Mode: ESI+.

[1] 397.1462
397.1448 100 precursor
367.1335 1
366.1269 1
345.1325 2
313.1066 1
300.0952 1
264.1454 1
236.0960 1
235.0936 12 C11H16NaO4+
234.0859 12 C11H15NaO4+•
234.0635 1
233.0755 1
185.0801 2 C9H13O4+
185.0421 4 C6H10NaO5+
184.0730 1
167.0700 12 C9H11O3+
140.0678 2
137.0603 1 C8H9O2+
Interpretation: Tentatively Dihydrosyringin, COc1cc(CCCO)cc(OC)c1OC1OC(CO)C(O)C(O)C1O or a related isomer (C17H26O9, [M+Na]+). Confidence 0.51. Retention time: 2.1 min.
Possible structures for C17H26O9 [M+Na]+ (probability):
  Dihydrosyringin, COc1cc(CCCO)cc(OC)c1OC1OC(CO)C(O)C(O)C1O: 0.41
  none of these: 0.59

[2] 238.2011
221.1160 17
216.0114 9
203.1062 9
179.1058 12
175.1104 7
163.0753 12
161.0960 7
133.1005 7
133.0858 47
123.0803 8 C8H11O+
119.0854 6 C9H11+
117.0910 8 C6H13O2+
111.0804 9 C7H11O+
109.0645 10 C7H9O+
105.0334 26
99.0440 10 C5H7O2+
95.0855 8 C7H11+
95.0490 11 C6H7O+
93.0698 7 C7H9+
89.0596 100 C4H9O2+
81.0697 7 C6H9+
59.0493 23 C3H7O+
Interpretation: Tentative composition C11H28NO4+. Confidence 0.63. Retention time: 2.2 min.

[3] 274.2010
274.2006 85 precursor
257.0596 7
251.0343 14
215.0884 14
212.1356 8
211.1326 100 C12H19O3+ loss of C2H9NO
210.9502 20
193.1222 8 C12H17O2+ loss of C2H11NO2
185.1171 54 C10H17O3+ loss of C4H11NO
171.1015 7 C9H15O3+
169.1220 21 C10H17O2+
153.0908 94
151.1116 21
123.0800 7 C8H11O+
109.0646 19 C7H9O+
107.0490 7 C7H7O+
99.0440 47 C5H7O2+
97.0647 13 C6H9O+
95.0854 19 C7H11+
95.0491 57 C6H7O+
81.0698 14 C6H9+
58.0653 13
Interpretation: Likely formula C14H24O4 ([M+NH4]+, ion C14H28NO4+). Confidence 0.73. Retention time: 2.0 min.

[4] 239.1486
239.1485 9 precursor
221.1529 6
221.1161 11
203.1066 4
195.1224 12 C8H19O5+ loss of C2H4O
181.0854 7
179.1068 8
177.1114 4 C8H17O4+ loss of C2H6O2
163.0752 14
133.0858 45 C6H13O3+
123.0801 6 C8H11O+
111.0807 5 C7H11O+
109.0646 6 C7H9O+
107.0853 4 C8H11+
107.0701 5 C4H11O3+
105.0335 16 C7H5O+
99.0441 7 C5H7O2+
95.0854 6 C7H11+
95.0490 7 C6H7O+
89.0596 100 C4H9O2+
81.0698 5 C6H9+
59.0494 10 C3H7O+
Interpretation: Tentatively pentaethylene glycol, OCCOCCOCCOCCOCCO or a related isomer (C10H22O6, [M+H]+). Likely class: Organooxygen compounds. Confidence 0.69. Retention time: 2.1 min.
Possible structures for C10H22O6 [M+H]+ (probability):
  pentaethylene glycol, OCCOCCOCCOCCOCCO: 0.38
  none of these: 0.62

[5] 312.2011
312.2026 18 precursor
293.1366 11
290.0435 44
267.1440 12 C11H23O7+ loss of C2H7N
267.0281 12
266.9107 23
248.9001 23
239.1483 24 C10H23O6+ loss of C3H7NO
221.0804 11
211.0755 27
192.9109 9
151.0386 9 C8H7O3+
149.0231 39
145.0497 9 C6H9O4+
133.0856 17 C6H13O3+
103.0389 12 C4H7O3+
101.0597 18 C5H9O2+
99.0441 11 C5H7O2+
91.0541 100 C7H7+
89.0597 24 C4H9O2+
87.0442 9 C4H7O2+
73.0284 14 C3H5O2+
Interpretation: Likely formula C13H26O7 ([M+NH4]+, ion C13H30NO7+). A better scan would help confirm this. Confidence 0.72. Retention time: 2.0 min.

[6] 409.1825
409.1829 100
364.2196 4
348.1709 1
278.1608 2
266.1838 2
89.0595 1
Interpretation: Tentative composition C16H34KO9+. Another ion of the same compound would help confirm this. Retention time: 2.2 min.

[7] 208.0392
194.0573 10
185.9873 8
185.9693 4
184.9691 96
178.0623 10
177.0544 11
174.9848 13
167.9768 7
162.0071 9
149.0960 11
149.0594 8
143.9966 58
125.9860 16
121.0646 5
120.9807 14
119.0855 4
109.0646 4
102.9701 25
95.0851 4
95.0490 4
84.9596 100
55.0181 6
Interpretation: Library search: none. Formula: undetermined. Low-mass fragments fit 55.0181 C3H3O+. Retention time: 2.0 min.

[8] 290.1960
290.1959 49 precursor
267.8819 14
267.0302 7
256.9401 10
249.1563 13
249.0233 4
237.1105 4
227.1269 9 C12H19O4+ loss of C2H9NO
226.9234 13
209.1178 7 C12H17O3+ loss of C2H11NO2
207.0638 8
201.1118 100 C10H17O4+ loss of C4H11NO
165.0544 15
149.0961 7 C10H13O+
147.0435 11 C9H7O2+
139.0388 76 C7H7O3+
125.0594 7 C7H9O2+
123.0437 41 C7H7O2+
113.0593 5 C6H9O2+
109.0646 4 C7H9O+
95.0852 5 C7H11+
95.0488 7 C6H7O+
Interpretation: Tentative composition C14H28NO5+. A better scan would help confirm this. Confidence 0.72. Retention time: 2.0 min.

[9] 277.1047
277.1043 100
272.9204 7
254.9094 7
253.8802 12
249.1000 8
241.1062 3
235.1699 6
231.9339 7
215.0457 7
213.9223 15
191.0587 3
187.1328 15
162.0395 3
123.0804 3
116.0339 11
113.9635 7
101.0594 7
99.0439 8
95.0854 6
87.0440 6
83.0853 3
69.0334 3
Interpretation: Tentative composition C13H18NaO5+. A better scan would help confirm this. Retention time: 2.1 min.

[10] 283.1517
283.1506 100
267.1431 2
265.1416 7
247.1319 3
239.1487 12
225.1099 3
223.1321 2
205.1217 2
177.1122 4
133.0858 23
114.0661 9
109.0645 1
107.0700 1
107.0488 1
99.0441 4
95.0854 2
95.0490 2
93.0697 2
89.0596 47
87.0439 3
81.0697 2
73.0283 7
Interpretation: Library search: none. Formula: undetermined. Losses from the precursor: H2O to 265.1416. Low-mass fragments fit 133.0858 C6H13O3+, 114.0661 C4H8N3O+, 99.0441 C5H7O2+, 89.0596 C4H9O2+, 87.0439 C4H7O2+, 73.0283 C3H5O2+. Commonly read as 133.0858 (polyethylene glycol unit), 89.0596 (polyethylene glycol unit), though other structures fit. Retention time: 2.1 min.

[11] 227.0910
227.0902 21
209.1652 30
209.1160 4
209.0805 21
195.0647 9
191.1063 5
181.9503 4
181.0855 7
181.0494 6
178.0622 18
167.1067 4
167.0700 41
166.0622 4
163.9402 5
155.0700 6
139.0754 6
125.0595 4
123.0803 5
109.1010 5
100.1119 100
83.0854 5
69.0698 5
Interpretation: Tentative composition C11H15O5+. Possibly formed in the source. Retention time: 2.1 min.

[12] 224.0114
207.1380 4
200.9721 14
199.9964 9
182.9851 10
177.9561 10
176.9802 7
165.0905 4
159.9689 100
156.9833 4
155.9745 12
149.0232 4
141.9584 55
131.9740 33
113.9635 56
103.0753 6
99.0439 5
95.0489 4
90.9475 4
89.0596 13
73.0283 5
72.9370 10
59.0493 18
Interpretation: Probably not a sample metabolite as such: iron adduct ion, FeC7H10N3O2+. Confidence 0.86. Retention time: 2.0 min.

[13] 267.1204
267.1200 100 precursor
249.1483 6
249.1105 5
244.8847 7
239.1487 7
231.1378 4
223.1531 5
209.1172 9 C12H17O3+ loss of H3NaO2
207.1003 3 C12H15O3+ loss of H5NaO2
191.1064 3 C12H15O2+ loss of H5NaO3
185.0797 3 C9H13O4+ loss of C3H7NaO
167.1067 3 C10H15O2+
133.0857 17 C6H13O3+
125.0593 4 C7H9O2+
123.0801 3 C8H11O+
99.0440 7 C5H7O2+
97.0649 3 C6H9O+
95.0852 4 C7H11+
89.0596 35 C4H9O2+
87.0441 4 C4H7O2+
73.0284 27 C3H5O2+
59.0494 6 C3H7O+
Interpretation: Likely formula C12H20O5 ([M+Na]+, ion C12H20NaO5+). A better scan would help confirm this. Confidence 0.74. Retention time: 2.1 min.

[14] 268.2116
251.2000 10
251.1262 21
244.8850 42
234.9012 12
223.1536 100 C10H23O5+ loss of C2H7N
216.8903 18
209.1156 31
147.1014 23 C7H15O3+
125.0598 9 C7H9O2+
123.0802 11 C8H11O+
117.0908 12 C6H13O2+
109.0647 11 C7H9O+
107.0703 12 C4H11O3+
103.0751 31 C5H11O2+
99.0440 15 C5H7O2+
95.0854 16 C7H11+
93.0699 9 C7H9+
89.0595 65 C4H9O2+
87.0441 9 C4H7O2+
81.0698 10 C6H9+
73.0283 11 C3H5O2+
59.0493 51 C3H7O+
Interpretation: Likely formula C12H26O5 ([M+NH4]+, ion C12H30NO5+). Confidence 0.78. Retention time: 2.0 min.

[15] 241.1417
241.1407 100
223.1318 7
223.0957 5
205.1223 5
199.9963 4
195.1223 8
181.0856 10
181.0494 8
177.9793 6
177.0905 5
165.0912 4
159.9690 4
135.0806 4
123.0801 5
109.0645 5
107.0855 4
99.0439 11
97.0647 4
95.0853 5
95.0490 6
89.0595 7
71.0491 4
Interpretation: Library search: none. Formula: undetermined. Losses from the precursor: H2O to 223.1318. Low-mass fragments fit 165.0912 C10H13O2+, 135.0806 C9H11O+, 123.0801 C8H11O+, 109.0645 C7H9O+, 107.0855 C8H11+, 99.0439 C5H7O2+, 97.0647 C6H9O+, 95.0853 C7H11+, 95.0490 C6H7O+, 89.0595 C4H9O2+, 71.0491 C4H7O+. Commonly read as 89.0595 (polyethylene glycol unit), though other structures fit. Retention time: 2.0 min.

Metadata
Source given for the study: built environment
Mass spectrometer: Q Exactive
Preparation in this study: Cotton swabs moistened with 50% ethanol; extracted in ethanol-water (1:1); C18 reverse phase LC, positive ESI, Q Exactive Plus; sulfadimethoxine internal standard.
Sample: setting: research building; method: C18 positive ESI Q Exactive Plus; surface location: freezer_room_floor; material: cloth surface swab; extract: 50% ethanol
Project: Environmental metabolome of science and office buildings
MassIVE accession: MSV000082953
